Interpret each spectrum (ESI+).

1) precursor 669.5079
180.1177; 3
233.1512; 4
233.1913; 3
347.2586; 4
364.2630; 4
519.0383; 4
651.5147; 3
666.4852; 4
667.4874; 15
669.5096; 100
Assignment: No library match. No confident formula. RT = 742 s

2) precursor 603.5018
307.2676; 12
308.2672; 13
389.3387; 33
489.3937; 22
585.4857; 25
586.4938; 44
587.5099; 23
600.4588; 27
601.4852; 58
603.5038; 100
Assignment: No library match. No confident formula. RT = 761 s

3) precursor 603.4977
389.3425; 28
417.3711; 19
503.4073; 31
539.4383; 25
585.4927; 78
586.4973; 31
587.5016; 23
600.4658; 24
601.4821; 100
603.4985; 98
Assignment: The ion is C38H67O5+. RT = 769 s

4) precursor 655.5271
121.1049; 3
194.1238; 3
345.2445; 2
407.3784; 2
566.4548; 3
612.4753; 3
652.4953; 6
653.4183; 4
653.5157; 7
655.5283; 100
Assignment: Ion formula probably C42H71O5+. RT = 751 s

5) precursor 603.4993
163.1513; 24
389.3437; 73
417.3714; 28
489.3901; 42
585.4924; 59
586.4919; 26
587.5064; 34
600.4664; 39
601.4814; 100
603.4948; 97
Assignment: The ion is C38H67O5+. A better scan would help confirm this. RT = 765 s

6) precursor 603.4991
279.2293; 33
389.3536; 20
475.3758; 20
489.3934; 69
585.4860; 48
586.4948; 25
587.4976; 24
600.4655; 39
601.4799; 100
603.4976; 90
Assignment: Ion formula probably C38H67O5+. A better scan would help confirm this. RT = 754 s

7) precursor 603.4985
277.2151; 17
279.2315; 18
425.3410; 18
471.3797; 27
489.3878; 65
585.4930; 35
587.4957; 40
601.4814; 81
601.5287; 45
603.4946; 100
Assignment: Ion formula probably C38H67O5+. RT = 757 s

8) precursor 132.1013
86.0966; 99 = C5H12N+ (loss of CH2O2)
97.0110; 12
100.0146; 9
101.0119; 8
121.9623; 7
122.9681; 7
132.1028; 100 = C6H14NO2+ (precursor)
Assignment: [M+H]+ of C6H13NO2; a weak lead is Leucine, CC(C)CC(N)C(=O)O or something close to it. Likely class: Carboxylic acids and derivatives. A better scan would help confirm this. RT = 770 s.
Ranked candidates for C6H13NO2 [M+H]+: Leucine, CC(C)CC(N)C(=O)O (64%) | Isoleucine, CCC(C)C(N)C(=O)O (5%) | something else (31%)

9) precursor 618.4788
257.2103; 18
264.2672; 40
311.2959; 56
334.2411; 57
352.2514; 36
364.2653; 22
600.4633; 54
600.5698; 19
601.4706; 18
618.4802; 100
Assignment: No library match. No confident formula. RT = 739 s

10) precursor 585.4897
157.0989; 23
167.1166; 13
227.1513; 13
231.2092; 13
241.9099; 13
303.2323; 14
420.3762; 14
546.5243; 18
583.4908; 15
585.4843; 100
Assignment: Ion formula probably C38H65O4+. A better scan would help confirm this. RT = 736 s

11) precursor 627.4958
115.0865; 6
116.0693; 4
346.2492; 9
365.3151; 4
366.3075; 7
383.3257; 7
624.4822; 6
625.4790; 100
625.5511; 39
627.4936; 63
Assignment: Ion formula probably C40H67O5+. A better scan would help confirm this. RT = 750 s

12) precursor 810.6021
146.9855; 5
184.0727; 100 = C5H15NO4P+
185.0755; 8
505.3391; 2
535.2637; 4
536.2747; 3
806.5675; 9
807.5681; 7
808.5751; 5
810.6074; 19 = C46H85NO8P+ (precursor)
Assignment: Ion C46H85NO8P+, likely [M+H]+ of C46H84NO8P; structure open. A better scan would help confirm this. RT = 754 s

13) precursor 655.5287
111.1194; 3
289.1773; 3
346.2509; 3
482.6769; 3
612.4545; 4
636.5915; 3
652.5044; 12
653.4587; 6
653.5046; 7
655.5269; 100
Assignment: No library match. No confident formula. RT = 749 s

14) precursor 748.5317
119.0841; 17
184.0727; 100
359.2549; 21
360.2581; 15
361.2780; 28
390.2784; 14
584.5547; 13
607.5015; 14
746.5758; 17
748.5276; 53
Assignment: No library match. No confident formula. RT = 775 s

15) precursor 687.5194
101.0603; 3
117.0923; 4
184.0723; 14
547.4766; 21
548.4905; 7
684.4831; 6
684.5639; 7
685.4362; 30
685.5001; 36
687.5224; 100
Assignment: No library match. No confident formula. Fragments with one fitting formula: 101.0603 C5H9O2+. RT = 741 s

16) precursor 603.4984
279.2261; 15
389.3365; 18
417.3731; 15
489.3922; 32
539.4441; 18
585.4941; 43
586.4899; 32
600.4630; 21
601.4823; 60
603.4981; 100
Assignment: Ion formula probably C38H67O5+. RT = 768 s

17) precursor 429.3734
137.0975; 6
151.0756; 5 = C9H11O2+
163.1133; 6
165.0898; 55 = C10H13O2+
179.1072; 5
191.1049; 11
205.1220; 10 = C13H17O2+
219.1382; 7 = C14H19O2+
427.3068; 6
429.3735; 100 = C29H49O2+ (precursor)
Assignment: Ion formula probably C29H49O2+. RT = 765 s

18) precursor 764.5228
101.0722; 3
184.0715; 15 = C9H12O4+•
239.2351; 2
282.2796; 3
313.2730; 3
354.2809; 2
623.5031; 100 = C41H67O4+
624.5067; 35
625.5075; 6
764.5241; 71 = C43H75NO8P+ (precursor)
Assignment: Ion formula probably C43H75NO8P+. A better scan would help confirm this. RT = 769 s

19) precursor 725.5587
146.9811; 12
164.0077; 10
184.0721; 100 = C5H15NO4P+
542.4931; 42 = C36H64NO2+
585.4857; 15
666.4853; 41 = C38H69NO6P+ (loss of C3H9N)
667.4966; 14
685.4373; 13
722.5086; 12
725.5615; 100 = C41H78N2O6P+ (precursor)
Assignment: Tentatively the lipid SM 36:4;O2 (C41H77N2O6P, [M+H]+). RT = 760 s

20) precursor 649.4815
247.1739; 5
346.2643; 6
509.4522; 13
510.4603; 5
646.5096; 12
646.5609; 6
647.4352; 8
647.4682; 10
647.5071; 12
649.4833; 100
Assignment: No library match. No confident formula. RT = 751 s

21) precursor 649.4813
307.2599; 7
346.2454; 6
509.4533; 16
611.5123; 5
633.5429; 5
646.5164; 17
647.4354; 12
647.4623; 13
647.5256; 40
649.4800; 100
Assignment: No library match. No confident formula. RT = 752 s

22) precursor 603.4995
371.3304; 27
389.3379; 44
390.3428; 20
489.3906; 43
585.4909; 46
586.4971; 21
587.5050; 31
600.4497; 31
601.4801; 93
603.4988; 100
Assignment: Ion formula probably C38H67O5+. A better scan would help confirm this. RT = 766 s

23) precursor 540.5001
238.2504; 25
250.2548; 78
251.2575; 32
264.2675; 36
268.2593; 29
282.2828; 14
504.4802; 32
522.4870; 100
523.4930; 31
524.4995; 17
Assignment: Ion formula probably C33H66NO4+. A better scan would help confirm this. RT = 777 s

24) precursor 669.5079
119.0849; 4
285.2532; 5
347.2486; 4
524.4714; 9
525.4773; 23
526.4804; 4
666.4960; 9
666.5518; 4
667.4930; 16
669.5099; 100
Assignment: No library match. No confident formula. Fragments with one fitting formula: 119.0849 C9H11+. RT = 760 s

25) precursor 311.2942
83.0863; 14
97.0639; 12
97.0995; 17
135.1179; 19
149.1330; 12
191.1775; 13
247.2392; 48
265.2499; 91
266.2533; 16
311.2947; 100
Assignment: The ion is C20H39O2+. A better scan would help confirm this. Much of the strong signal is not assigned to this ion. RT = 736 s

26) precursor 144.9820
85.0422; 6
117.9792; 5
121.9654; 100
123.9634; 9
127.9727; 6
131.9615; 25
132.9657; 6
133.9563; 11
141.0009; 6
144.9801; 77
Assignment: Likely inorganic or metal-containing ion. RT = 765 s

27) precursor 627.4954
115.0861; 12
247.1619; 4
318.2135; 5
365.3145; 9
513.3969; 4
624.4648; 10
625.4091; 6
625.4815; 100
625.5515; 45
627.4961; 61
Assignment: Ion formula probably C40H67O5+. A better scan would help confirm this. RT = 749 s

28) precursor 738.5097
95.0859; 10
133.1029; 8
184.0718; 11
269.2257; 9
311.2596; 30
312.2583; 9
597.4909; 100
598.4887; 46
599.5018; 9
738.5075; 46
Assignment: The ion is C41H73NO8P+. RT = 736 s

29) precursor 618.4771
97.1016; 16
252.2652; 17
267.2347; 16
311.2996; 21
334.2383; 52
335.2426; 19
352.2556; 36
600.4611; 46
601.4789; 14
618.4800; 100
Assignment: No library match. No confident formula. Fragments with one fitting formula: 97.1016 C7H13+. RT = 737 s

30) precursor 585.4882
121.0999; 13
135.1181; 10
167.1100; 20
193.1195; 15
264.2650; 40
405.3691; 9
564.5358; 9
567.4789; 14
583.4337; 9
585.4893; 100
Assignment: The ion is C38H65O4+. A better scan would help confirm this. RT = 739 s

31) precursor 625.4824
194.1279; 2
247.1288; 1 = C13H20NaO3+
247.1643; 1
289.1721; 1
318.2163; 2
346.2465; 2
587.5045; 1
605.5054; 1
623.4644; 2
625.4821; 100 = C38H66NaO5+ (precursor)
Assignment: Ion formula probably C38H66NaO5+. This ion alone may not settle the call. RT = 764 s

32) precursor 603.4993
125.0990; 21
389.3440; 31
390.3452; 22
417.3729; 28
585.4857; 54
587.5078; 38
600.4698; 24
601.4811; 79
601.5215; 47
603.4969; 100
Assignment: Ion formula probably C38H67O5+. A better scan would help confirm this. RT = 762 s

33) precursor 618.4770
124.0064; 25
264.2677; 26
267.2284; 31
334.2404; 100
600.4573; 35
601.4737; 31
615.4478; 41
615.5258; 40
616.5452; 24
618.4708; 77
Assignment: Ion formula probably C34H68NO6S+. A better scan would help confirm this. RT = 741 s

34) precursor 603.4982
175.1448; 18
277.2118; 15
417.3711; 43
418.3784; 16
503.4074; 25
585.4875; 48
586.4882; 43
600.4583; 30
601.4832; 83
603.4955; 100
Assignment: Ion formula probably C38H67O5+. RT = 767 s

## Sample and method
Organism or sample type: Mus musculus
Acquired on: maXis
Preparation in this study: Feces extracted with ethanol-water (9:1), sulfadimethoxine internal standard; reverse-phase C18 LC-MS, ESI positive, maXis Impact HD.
Health: obese only
Strain: C57Bl/6
Time: 6 months
Extract: ethanol-water (9:1)
Treatment: high-fat diet
Genotype: wild type
Method: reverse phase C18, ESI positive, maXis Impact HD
Antibiotics: none
Material: feces
Data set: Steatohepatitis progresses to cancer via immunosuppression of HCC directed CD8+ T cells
